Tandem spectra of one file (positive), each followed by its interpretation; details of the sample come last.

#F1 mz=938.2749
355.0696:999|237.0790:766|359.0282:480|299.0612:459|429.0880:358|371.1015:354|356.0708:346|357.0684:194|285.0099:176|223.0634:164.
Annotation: Reads as siloxane background ion. (p = 0.95). RT 11.0 min.

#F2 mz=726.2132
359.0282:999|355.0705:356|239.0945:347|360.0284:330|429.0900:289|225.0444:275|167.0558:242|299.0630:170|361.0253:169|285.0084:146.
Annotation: Reads as siloxane background ion. (p = 0.95). RT 10.8 min.

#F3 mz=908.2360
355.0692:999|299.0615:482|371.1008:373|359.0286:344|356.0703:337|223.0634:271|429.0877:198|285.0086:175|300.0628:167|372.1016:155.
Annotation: Reads as siloxane background ion. (p = 0.95). RT 11.0 min.

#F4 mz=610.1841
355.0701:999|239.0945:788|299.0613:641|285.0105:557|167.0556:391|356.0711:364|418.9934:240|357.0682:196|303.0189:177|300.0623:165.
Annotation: Reads as siloxane background ion. (p = 0.95). RT 10.7 min.

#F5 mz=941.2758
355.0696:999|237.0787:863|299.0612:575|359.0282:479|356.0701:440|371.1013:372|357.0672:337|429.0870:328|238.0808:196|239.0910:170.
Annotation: Reads as siloxane background ion. (p = 0.95). RT 11.0 min.

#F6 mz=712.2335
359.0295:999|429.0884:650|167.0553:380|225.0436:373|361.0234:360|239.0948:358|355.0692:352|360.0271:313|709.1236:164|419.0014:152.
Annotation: Reads as siloxane background ion. (p = 0.95). RT 10.7 min.

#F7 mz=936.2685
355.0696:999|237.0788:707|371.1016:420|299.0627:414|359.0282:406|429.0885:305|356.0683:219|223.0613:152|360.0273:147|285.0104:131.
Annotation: Reads as siloxane background ion. (p = 0.95). RT 11.0 min.

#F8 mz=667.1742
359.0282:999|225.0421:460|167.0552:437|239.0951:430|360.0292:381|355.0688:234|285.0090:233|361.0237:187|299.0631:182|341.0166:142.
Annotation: Reads as siloxane background ion. (p = 0.95). RT 10.7 min.

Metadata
Instrument: maXis
Run type: blank
Method: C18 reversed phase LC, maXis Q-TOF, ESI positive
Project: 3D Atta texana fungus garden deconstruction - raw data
